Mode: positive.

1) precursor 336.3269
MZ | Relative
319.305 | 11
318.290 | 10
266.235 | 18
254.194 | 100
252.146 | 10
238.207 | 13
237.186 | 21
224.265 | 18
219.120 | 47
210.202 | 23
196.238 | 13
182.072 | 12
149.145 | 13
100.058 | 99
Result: Ion formula probably C22H42NO+. A better scan would help confirm this. Much of the strong signal is not assigned to this ion. Eluted at 651 s.

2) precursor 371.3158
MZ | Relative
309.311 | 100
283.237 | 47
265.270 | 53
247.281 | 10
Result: Ion formula probably C22H43O4+. A better scan would help confirm this. Much of the strong signal is not assigned to this ion. Eluted at 655 s.

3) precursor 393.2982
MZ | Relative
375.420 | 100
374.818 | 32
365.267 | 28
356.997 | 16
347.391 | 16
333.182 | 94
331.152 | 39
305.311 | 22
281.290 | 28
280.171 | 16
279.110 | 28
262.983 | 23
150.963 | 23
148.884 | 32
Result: Ion formula probably C22H42NaO4+. Another ion of the same compound would help confirm this. Much of the strong signal is not assigned to this ion. Eluted at 658 s.

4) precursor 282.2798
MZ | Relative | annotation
282.280 | 100 | C18H36NO+ (precursor)
265.254 | 23 | C18H33O+ (NH3 lost)
247.243 | 22 | C18H31+ (H2O + NH3 lost)
149.133 | 6 | C11H17+
142.123 | 4 | C8H16NO+
135.117 | 7 | C10H15+
128.107 | 7 | C7H14NO+
121.101 | 4 | C9H13+
114.092 | 9 | C6H12NO+
111.117 | 8 | C8H15+
109.102 | 5 | C8H13+
100.076 | 5 | C5H10NO+
97.101 | 9 | C7H13+
95.086 | 5 | C7H11+
Result: A weak lead: FA 18:1 amide, C18H35NO, [M+H]+. Confidence 0.61. Eluted at 659 s.

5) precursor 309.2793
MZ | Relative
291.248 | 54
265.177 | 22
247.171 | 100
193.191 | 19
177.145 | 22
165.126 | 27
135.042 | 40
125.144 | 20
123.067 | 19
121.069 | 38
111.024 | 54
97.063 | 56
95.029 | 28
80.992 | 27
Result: Ion formula probably C20H37O2+. Much of the strong signal is not assigned to this ion. Eluted at 661 s.

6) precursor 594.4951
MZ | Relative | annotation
327.204 | 5 | 
283.178 | 4 | 
177.113 | 29 | 
133.909 | 4 | 
133.086 | 100 | 
125.133 | 5 | C9H17+
117.091 | 5 | C6H13O2+
111.117 | 17 | C8H15+
109.102 | 8 | C8H13+
97.101 | 27 | C7H13+
95.086 | 11 | C7H11+
Result: Tentatively CCCCCCCCC=CCCCCCCCCOCCOCCOCCOCCOCCOCCOCCO or a related isomer (C32H64O8, [M+NH4]+). Confidence 0.56. Eluted at 662 s.
Candidates for C32H64O8 [M+NH4]+, with the chance of each: CCCCCCCCC=CCCCCCCCCOCCOCCOCCOCCOCCOCCOCCO, p=0.56; other, p=0.44

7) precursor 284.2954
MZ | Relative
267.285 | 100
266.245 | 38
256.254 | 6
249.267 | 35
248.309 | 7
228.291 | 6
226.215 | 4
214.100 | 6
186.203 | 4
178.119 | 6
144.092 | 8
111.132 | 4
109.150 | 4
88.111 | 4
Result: Ion formula probably C18H38NO+. Much of the strong signal is not assigned to this ion. Eluted at 665 s.

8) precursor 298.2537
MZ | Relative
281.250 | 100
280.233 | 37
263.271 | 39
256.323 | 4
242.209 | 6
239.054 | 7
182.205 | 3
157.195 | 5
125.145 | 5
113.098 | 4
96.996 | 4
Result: Ion formula probably C21H32N+. A better scan would help confirm this. Much of the strong signal is not assigned to this ion. Eluted at 670 s.

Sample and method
Source: Homo sapiens
Mass spectrometer: LTQ Orbitrap Velos
Preparation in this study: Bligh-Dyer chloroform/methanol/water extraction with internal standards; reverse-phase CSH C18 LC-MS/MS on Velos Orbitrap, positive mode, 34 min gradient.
Strain: HEK293T-ACE2
Treatment: SARS-CoV-2 infection (USA-WA1/2020)
Material: cells
Dataset: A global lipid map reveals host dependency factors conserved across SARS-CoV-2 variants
